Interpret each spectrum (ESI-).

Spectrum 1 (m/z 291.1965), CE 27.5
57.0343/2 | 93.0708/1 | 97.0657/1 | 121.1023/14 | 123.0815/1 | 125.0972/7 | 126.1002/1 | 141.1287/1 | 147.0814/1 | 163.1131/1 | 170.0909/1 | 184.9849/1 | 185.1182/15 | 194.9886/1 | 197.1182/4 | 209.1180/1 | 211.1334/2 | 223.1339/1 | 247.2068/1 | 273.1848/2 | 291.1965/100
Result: Probably FA 18:4;O, C18H28O3, as [M-H]-.
Peaks: m/z 291.1965 precursor; m/z 247.2068 C17H27O-; m/z 223.1339 C13H19O3-; m/z 209.1180 C12H17O3-; m/z 197.1182 C11H17O3-; m/z 185.1182 C10H17O3-; m/z 163.1131 C11H15O-; m/z 147.0814 C10H11O-; m/z 141.1287 C9H17O-; m/z 125.0972 C8H13O-; m/z 123.0815 C8H11O-; m/z 121.1023 C9H13-; m/z 97.0657 C6H9O-; m/z 93.0708 C7H9-; m/z 57.0343 C3H5O-

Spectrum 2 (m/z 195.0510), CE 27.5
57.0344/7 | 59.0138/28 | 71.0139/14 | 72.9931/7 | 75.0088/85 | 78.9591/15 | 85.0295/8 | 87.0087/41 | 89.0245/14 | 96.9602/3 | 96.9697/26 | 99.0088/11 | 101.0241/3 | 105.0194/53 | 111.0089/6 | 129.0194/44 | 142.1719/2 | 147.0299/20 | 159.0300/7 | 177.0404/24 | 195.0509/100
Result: Likely Gluconic acid, O=C(O)C(O)C(O)C(O)C(O)CO or a close isomer (C6H12O7, [M-H]-).
Peaks: m/z 195.0509 precursor; m/z 177.0404 C6H9O6-; m/z 159.0300 C6H7O5-; m/z 147.0299 C5H7O5-; m/z 129.0194 C5H5O4-; m/z 111.0089 C5H3O3-; m/z 105.0194 C3H5O4-; m/z 99.0088 C4H3O3-; m/z 89.0245 C3H5O3-; m/z 87.0087 C3H3O3-; m/z 85.0295 C4H5O2-; m/z 75.0088 C2H3O3-; m/z 72.9931 C2HO3-; m/z 71.0139 C3H3O2-; m/z 59.0138 C2H3O2-; m/z 57.0344 C3H5O-
Candidates for C6H12O7 [M-H]-, with the chance of each: 0.87 Gluconic acid, O=C(O)C(O)C(O)C(O)C(O)CO; 0.13 not listed

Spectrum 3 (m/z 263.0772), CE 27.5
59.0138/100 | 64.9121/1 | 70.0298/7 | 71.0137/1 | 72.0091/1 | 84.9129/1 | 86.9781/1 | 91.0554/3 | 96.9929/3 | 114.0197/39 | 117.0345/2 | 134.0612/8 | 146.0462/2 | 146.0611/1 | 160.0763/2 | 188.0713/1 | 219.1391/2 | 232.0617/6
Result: Ion formula probably C10H15O8-.
Peaks: m/z 59.0138 C2H3O2-

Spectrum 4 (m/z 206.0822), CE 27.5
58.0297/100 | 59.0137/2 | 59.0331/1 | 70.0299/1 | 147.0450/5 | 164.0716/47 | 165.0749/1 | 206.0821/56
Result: Tentatively N-acetylphenylalanine, CC(=O)NC(Cc1ccccc1)C(=O)O (C11H13NO3, [M-H]-).
Peaks: m/z 206.0821 precursor; m/z 164.0716 C9H10NO2-; m/z 147.0450 C9H7O2-; m/z 58.0297 C2H4NO-
Candidates for C11H13NO3 [M-H]-, with the chance of each: 0.65 N-acetylphenylalanine, CC(=O)NC(Cc1ccccc1)C(=O)O; 0.35 not listed

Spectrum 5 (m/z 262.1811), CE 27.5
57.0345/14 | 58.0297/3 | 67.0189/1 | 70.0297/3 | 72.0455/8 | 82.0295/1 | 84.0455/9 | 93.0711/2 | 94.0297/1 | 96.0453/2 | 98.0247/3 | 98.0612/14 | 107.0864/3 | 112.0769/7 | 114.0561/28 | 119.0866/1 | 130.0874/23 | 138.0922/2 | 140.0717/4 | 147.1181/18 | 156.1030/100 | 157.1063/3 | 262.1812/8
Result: Tentatively Hydroxy-alpha-sanshool, CC=CC=CC=CCCC=CC(=O)NCC(C)(C)O or a related isomer (C16H25NO2, [M-H]-).
Peaks: m/z 262.1812 precursor; m/z 156.1030 C8H14NO2-; m/z 147.1181 C11H15-; m/z 140.0717 C7H10NO2-; m/z 130.0874 C6H12NO2-; m/z 114.0561 C5H8NO2-; m/z 112.0769 C6H10NO-; m/z 98.0612 C5H8NO-; m/z 84.0455 C4H6NO-; m/z 72.0455 C3H6NO-; m/z 57.0345 C3H5O-
Candidates for C16H25NO2 [M-H]-, with the chance of each: 0.57 Hydroxy-alpha-sanshool, CC=CC=CC=CCCC=CC(=O)NCC(C)(C)O; 0.43 not listed

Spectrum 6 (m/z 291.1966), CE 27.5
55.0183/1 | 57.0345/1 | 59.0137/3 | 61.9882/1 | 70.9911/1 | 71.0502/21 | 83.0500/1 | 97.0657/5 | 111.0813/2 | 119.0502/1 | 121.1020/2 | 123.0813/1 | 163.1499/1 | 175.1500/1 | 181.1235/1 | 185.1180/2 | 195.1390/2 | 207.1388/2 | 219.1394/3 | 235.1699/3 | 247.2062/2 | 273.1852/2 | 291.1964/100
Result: Probably FA 18:4;O, C18H28O3, as [M-H]-.
Peaks: m/z 291.1964 precursor; m/z 219.1394 C14H19O2-; m/z 207.1388 C13H19O2-; m/z 195.1390 C12H19O2-; m/z 185.1180 C10H17O3-; m/z 181.1235 C11H17O2-; m/z 123.0813 C8H11O-; m/z 121.1020 C9H13-; m/z 111.0813 C7H11O-; m/z 97.0657 C6H9O-; m/z 83.0500 C5H7O-; m/z 71.0502 C4H7O-; m/z 59.0137 C2H3O2-

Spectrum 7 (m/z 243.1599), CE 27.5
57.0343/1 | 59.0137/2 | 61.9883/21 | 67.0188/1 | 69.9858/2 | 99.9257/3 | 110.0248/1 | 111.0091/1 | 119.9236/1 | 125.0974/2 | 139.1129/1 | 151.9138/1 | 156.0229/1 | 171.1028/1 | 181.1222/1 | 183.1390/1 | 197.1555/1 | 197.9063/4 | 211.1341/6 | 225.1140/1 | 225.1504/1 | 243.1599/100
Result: Neutral losses: CH4O to 211.1341. Fragments with one fitting formula: 171.1028 C9H15O3-, 125.0974 C8H13O-, 67.0188 C4H3O-, 59.0137 C2H3O2-. Formula: undetermined. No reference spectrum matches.

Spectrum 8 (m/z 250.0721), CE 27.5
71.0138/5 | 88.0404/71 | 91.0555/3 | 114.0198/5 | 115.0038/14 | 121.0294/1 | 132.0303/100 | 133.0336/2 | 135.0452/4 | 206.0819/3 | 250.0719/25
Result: Likely Phenylacetylaspartic acid, O=C(O)CC(NC(=O)Cc1ccccc1)C(=O)O (C12H13NO5, [M-H]-). Class: Carboxylic acids and derivatives.
Peaks: m/z 250.0719 precursor; m/z 135.0452 C8H7O2-; m/z 132.0303 C4H6NO4-; m/z 115.0038 C4H3O4-; m/z 114.0198 C4H4NO3-; m/z 88.0404 C3H6NO2-; m/z 71.0138 C3H3O2-
Candidates for C12H13NO5 [M-H]-, with the chance of each: 0.85 Phenylacetylaspartic acid, O=C(O)CC(NC(=O)Cc1ccccc1)C(=O)O; 0.15 not listed

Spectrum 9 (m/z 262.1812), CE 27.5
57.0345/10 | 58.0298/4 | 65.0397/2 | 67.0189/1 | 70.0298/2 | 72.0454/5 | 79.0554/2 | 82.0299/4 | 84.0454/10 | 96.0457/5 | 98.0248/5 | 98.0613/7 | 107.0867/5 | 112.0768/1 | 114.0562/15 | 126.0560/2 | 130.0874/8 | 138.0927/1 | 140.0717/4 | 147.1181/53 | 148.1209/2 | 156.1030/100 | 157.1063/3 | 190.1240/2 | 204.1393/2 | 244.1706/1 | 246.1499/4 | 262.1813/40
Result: Tentatively Hydroxy-alpha-sanshool, CC=CC=CC=CCCC=CC(=O)NCC(C)(C)O or a related isomer (C16H25NO2, [M-H]-).
Peaks: m/z 262.1813 precursor; m/z 246.1499 C15H20NO2-; m/z 156.1030 C8H14NO2-; m/z 147.1181 C11H15-; m/z 130.0874 C6H12NO2-; m/z 114.0562 C5H8NO2-; m/z 107.0867 C8H11-; m/z 98.0613 C5H8NO-; m/z 98.0248 C4H4NO2-; m/z 96.0457 C5H6NO-; m/z 84.0454 C4H6NO-; m/z 82.0299 C4H4NO-; m/z 72.0454 C3H6NO-; m/z 57.0345 C3H5O-
Candidates for C16H25NO2 [M-H]-, with the chance of each: 0.57 Hydroxy-alpha-sanshool, CC=CC=CC=CCCC=CC(=O)NCC(C)(C)O; 0.43 not listed

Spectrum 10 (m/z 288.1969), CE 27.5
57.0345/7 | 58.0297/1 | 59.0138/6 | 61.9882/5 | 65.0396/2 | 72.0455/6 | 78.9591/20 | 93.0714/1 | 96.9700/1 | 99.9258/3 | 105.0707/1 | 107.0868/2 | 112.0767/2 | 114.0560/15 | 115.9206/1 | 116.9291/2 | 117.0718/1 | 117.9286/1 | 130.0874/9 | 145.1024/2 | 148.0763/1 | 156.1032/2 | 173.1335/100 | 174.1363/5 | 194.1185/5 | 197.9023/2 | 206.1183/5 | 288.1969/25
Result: Likely formula C18H27NO2 ([M-H]-, ion C18H26NO2-).
Peaks: m/z 288.1969 precursor; m/z 206.1183 C12H16NO2-; m/z 194.1185 C11H16NO2-; m/z 173.1335 C13H17-; m/z 130.0874 C6H12NO2-; m/z 114.0560 C5H8NO2-; m/z 72.0455 C3H6NO-; m/z 59.0138 C2H3O2-; m/z 57.0345 C3H5O-
Candidates for C18H27NO2 [M-H]-, with the chance of each: 0.21 Hydroxy-gamma-sanshool, CC=CC=CC=CCCC=CC=CC(=O)NCC(C)(C)O; 0.79 not listed

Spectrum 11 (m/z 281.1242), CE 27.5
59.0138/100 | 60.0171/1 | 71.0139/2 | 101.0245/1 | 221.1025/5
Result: Likely formula C9H18O6 ([M+CH3COO]-, ion C11H21O8-).
Peaks: m/z 59.0138 C2H3O2-
Candidates for C9H18O6 [M+CH3COO]-, with the chance of each: 0.11 2-(hydroxymethyl)-6-propan-2-yloxyoxane-3,4,5-triol, CC(C)OC1OC(CO)C(O)C(O)C1O; 0.04 2,5-bis(hydroxymethyl)-2-propan-2-yloxyoxolane-3,4-diol, CC(C)OC1(CO)OC(CO)C(O)C1O; 0.85 not listed

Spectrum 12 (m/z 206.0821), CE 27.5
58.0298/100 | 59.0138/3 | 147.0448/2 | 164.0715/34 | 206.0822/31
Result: Tentatively N-acetylphenylalanine, CC(=O)NC(Cc1ccccc1)C(=O)O (C11H13NO3, [M-H]-).
Peaks: m/z 206.0822 precursor; m/z 164.0715 C9H10NO2-; m/z 58.0298 C2H4NO-
Candidates for C11H13NO3 [M-H]-, with the chance of each: 0.65 N-acetylphenylalanine, CC(=O)NC(Cc1ccccc1)C(=O)O; 0.35 not listed

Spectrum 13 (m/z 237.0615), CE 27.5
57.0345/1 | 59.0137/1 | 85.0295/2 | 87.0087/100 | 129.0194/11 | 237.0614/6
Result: Tentatively O=C(O)C(=O)CC(O)C(O)C(O)C(O)CO (C8H14O8, [M-H]-).
Peaks: m/z 237.0614 precursor; m/z 129.0194 C5H5O4-; m/z 87.0087 C3H3O3-
Candidates for C8H14O8 [M-H]-, with the chance of each: 0.52 O=C(O)C(=O)CC(O)C(O)C(O)C(O)CO; 0.26 3-Deoxy-manno-oct-2-ulosonic acid, O=C(O)C1(O)CC(O)C(O)C(C(O)CO)O1; 0.22 not listed

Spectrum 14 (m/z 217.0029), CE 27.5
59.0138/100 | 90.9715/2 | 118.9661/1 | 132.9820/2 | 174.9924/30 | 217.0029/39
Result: Neutral losses: C2H2O to 174.9924. Fragments with one fitting formula: 59.0138 C2H3O2-. Formula: undetermined. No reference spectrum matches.

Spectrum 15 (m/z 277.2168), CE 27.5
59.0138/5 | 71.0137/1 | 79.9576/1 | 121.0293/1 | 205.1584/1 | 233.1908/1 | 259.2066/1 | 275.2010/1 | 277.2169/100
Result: Likely formula C18H30O2 ([M-H]-, ion C18H29O2-).
Peaks: m/z 277.2169 precursor; m/z 259.2066 C18H27O-; m/z 233.1908 C16H25O-; m/z 121.0293 C7H5O2-; m/z 71.0137 C3H3O2-; m/z 59.0138 C2H3O2-

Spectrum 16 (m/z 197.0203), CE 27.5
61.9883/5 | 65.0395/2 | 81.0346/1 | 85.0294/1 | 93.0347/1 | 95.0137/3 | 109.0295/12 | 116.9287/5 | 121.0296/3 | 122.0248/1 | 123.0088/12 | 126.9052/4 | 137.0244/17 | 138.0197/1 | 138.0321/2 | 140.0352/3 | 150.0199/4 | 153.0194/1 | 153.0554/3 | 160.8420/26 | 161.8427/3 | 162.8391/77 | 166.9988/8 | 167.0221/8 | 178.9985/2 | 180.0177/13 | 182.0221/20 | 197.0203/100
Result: Ion formula probably C7H5N2O5-. This spectrum alone may not be enough to confirm it.

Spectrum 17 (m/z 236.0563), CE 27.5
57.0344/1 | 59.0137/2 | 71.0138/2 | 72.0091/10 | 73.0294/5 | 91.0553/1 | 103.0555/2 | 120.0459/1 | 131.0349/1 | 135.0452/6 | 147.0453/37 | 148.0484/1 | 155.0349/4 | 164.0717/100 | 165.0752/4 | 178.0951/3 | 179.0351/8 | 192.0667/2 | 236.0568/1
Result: Likely N-(carboxycarbonyl)-phenylalanine, O=C(O)C(=O)NC(Cc1ccccc1)C(=O)O (C11H11NO5, [M-H]-).
Peaks: m/z 236.0568 precursor; m/z 179.0351 C9H7O4-; m/z 164.0717 C9H10NO2-; m/z 155.0349 C7H7O4-; m/z 147.0453 C9H7O2-; m/z 135.0452 C8H7O2-; m/z 73.0294 C3H5O2-; m/z 72.0091 C2H2NO2-
Candidates for C11H11NO5 [M-H]-, with the chance of each: 0.78 N-(carboxycarbonyl)-phenylalanine, O=C(O)C(=O)NC(Cc1ccccc1)C(=O)O; 0.22 not listed

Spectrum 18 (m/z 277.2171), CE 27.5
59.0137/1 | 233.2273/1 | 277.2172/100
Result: Likely formula C18H30O2 ([M-H]-, ion C18H29O2-).
Peaks: m/z 277.2172 precursor; m/z 233.2273 C17H29-; m/z 59.0137 C2H3O2-

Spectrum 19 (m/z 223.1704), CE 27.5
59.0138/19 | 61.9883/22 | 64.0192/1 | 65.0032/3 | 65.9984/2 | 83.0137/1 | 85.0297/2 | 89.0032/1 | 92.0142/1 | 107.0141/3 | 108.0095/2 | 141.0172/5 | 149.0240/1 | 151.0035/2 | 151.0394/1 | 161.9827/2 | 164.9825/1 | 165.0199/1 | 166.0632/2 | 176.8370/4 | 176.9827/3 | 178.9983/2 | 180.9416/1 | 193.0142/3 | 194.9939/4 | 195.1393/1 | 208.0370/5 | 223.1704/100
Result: Ion formula probably C14H23O2-.

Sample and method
Study organism: Zanthoxylum armatum
MS platform: Q Exactive
Study: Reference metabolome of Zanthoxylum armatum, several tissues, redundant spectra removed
